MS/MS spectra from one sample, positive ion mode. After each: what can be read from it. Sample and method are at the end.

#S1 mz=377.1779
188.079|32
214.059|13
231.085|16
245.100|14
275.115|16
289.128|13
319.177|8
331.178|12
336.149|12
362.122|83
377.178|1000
Ion formula C15H30NaO9+; adduct and structure open. This ion alone may not settle the call. Eluted at 2.3 min.

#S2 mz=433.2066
83.050|67 = C5H7O+
89.060|29
101.060|22
111.044|143 = C6H7O2+
113.060|21
127.075|46 = C7H11O2+
129.055|45 = C6H9O3+
133.086|21
155.070|1000
156.074|103
173.081|207
174.084|22
199.096|21
217.107|149 = C10H17O5+
261.133|22
389.180|74 = C18H29O9+
433.207|288 = C20H33O10+ precursor
Tentatively 1,4,7,14,17,20-hexaoxacyclohexacosane-8,13,21,26-tetrone, O=C1CCCCC(=O)OCCOCCOC(=O)CCCCC(=O)OCCOCCO1 (C20H32O10, [M+H]+). Likely class: Carboxylic acids and derivatives. Eluted at 2.3 min.
Chance of each structure for C20H32O10 [M+H]+: 1,4,7,14,17,20-hexaoxacyclohexacosane-8,13,21,26-tetrone, O=C1CCCCC(=O)OCCOCCOC(=O)CCCCC(=O)OCCOCCO1 (0.67) | not listed (0.33)

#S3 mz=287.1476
114.093|21
123.118|22
140.072|17
158.118|55 = C8H16NO2+
202.108|44
214.059|579 = C9H9N3NaO2+
215.062|70
226.897|20
263.910|21
287.148|1000 = C13H20N4NaO2+ precursor
Tentative composition C13H20N4NaO2+. This ion alone may not settle the call. Eluted at 2.3 min.

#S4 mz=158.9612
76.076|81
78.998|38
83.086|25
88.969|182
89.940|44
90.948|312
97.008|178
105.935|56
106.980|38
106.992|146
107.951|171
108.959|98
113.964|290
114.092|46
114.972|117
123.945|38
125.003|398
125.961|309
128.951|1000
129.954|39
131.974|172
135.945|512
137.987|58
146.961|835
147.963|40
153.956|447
Likely inorganic or metal-containing ion. Eluted at 2.3 min.

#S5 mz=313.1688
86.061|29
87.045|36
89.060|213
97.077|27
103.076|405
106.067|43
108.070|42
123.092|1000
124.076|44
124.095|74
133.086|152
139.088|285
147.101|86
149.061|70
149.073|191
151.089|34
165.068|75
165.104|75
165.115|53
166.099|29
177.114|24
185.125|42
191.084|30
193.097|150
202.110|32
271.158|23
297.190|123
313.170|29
Small ions: 139.088 C7H11N2O+, 89.060 C4H9O2+. Commonly read as 89.060 (polyethylene glycol unit), though other structures fit. Formula candidates: C15H26N2O3P+ 0.16. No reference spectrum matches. Eluted at 2.3 min.

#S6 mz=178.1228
88.023|25
91.055|124 = C7H7+
93.059|40
106.066|99 = C7H8N+
108.081|319 = C7H10N+
109.085|13
119.049|482 = C8H7O+
120.053|47
121.066|34 = C8H9O+
121.078|28
123.092|51
124.077|13
134.060|120 = C8H8NO+
135.093|22
136.077|59 = C8H10NO+
149.071|214
149.109|27
150.076|25
150.093|13
151.089|86
155.975|77
156.976|26
162.055|62
172.952|127
174.985|128
175.051|14
175.088|18
178.123|1000 = C11H16NO+ precursor
Likely formula C11H15NO ([M+H]+, ion C11H16NO+). Eluted at 2.3 min.

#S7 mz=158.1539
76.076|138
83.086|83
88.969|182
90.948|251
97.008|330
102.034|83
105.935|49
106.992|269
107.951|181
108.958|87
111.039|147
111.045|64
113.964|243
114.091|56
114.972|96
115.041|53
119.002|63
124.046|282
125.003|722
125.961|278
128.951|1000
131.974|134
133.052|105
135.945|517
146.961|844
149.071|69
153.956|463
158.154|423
Likely formula C9H19NO ([M+H]+, ion C9H20NO+). Much of the strong signal is not assigned to this ion. Eluted at 2.3 min.

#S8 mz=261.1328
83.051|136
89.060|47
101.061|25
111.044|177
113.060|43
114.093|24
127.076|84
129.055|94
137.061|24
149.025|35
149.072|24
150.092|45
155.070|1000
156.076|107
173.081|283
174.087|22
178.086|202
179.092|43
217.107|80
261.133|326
Reads as magnesium adduct ion (MgC12H19N3O2+). Eluted at 2.3 min.

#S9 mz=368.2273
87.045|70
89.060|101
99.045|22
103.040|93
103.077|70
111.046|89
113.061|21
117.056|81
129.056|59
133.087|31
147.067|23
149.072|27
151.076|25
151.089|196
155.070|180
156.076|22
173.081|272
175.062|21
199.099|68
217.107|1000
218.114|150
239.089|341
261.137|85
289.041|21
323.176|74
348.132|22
Small ions: 111.046 C6H7O2+, 103.077 C5H11O2+, 89.060 C4H9O2+, 87.045 C4H7O2+. Formula: undetermined. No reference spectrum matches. Eluted at 2.3 min.

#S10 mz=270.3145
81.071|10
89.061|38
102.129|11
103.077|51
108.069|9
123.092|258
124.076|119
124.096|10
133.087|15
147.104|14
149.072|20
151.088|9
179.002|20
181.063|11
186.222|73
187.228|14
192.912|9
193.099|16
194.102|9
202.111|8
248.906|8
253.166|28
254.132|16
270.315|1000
Tentative composition C18H40N+. A better scan would help confirm this. Eluted at 2.3 min.

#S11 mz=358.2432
87.045|43 = C4H7O2+
89.060|827 = C4H9O2+
90.064|36
103.076|1000 = C5H11O2+ (*CCOCCOC)
104.079|74
123.092|106
133.086|646
134.091|51
147.101|413 = C7H15O3+ (*CCOCCOCCOC)
148.107|33
149.061|38
149.073|70
150.077|27
167.120|48
177.112|191 = C8H17O4+
253.169|30
286.034|55
297.195|32
301.065|50
302.045|61
313.036|50
341.217|338 = C15H33O8+
342.227|89
343.229|25
[M+NH4]+ of C15H32O8, probably COCCOCCOCCOCCOCCOCCOCCO. Eluted at 2.4 min.
Chance of each structure for C15H32O8 [M+NH4]+: COCCOCCOCCOCCOCCOCCOCCO (0.75) | not listed (0.25)

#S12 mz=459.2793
87.045|107 = C4H7O2+
89.060|1000 = C4H9O2+ (*CCOCCO)
90.065|46
99.045|32
103.077|37
107.071|20
131.072|36
133.086|594
134.090|38
135.117|69 = C10H15+
162.022|64
163.029|20
177.112|136 = C8H17O4+ (*CCOCCOCCOCCO)
240.096|31
251.080|86
[M+H]+ of C20H42O11, probably decaethylene glycol, OCCOCCOCCOCCOCCOCCOCCOCCOCCOCCO. Likely class: Organooxygen compounds. Eluted at 2.4 min.
Chance of each structure for C20H42O11 [M+H]+: decaethylene glycol, OCCOCCOCCOCCOCCOCCOCCOCCOCCOCCO (0.89) | not listed (0.11)

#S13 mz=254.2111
83.086|135 = C6H11+
90.055|540 = C3H8NO2+
91.059|20
149.071|27
152.143|63 = C10H18N+
172.133|1000 = C9H18NO2+
173.137|119
194.190|24
195.198|114
254.211|415 = C15H28NO2+ precursor
Tentative composition C15H28NO2+. Eluted at 2.4 min.

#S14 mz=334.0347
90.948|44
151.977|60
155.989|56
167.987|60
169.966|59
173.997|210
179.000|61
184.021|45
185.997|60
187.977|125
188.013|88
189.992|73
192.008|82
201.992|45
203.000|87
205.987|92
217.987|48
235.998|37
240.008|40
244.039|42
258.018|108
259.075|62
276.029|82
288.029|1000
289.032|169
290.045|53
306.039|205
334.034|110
Reads as iron adduct ion (FeC11H18O8+). Eluted at 2.4 min.

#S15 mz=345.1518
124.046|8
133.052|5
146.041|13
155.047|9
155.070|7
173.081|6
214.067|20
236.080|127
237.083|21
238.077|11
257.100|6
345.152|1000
Ion formula C14H26NaO8+; adduct and structure open. This ion alone may not settle the call. Eluted at 2.4 min.

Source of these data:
Source: Homo sapiens
Acquired on: Q Exactive
Study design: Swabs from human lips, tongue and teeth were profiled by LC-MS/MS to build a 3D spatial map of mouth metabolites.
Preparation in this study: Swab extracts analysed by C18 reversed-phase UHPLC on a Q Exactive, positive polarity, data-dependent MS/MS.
Material: mouth swab
Method: C18 RP-UHPLC, Q Exactive, positive mode
Project: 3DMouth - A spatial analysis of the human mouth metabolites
Keywords: Human, Swab, Mouth, Teeth
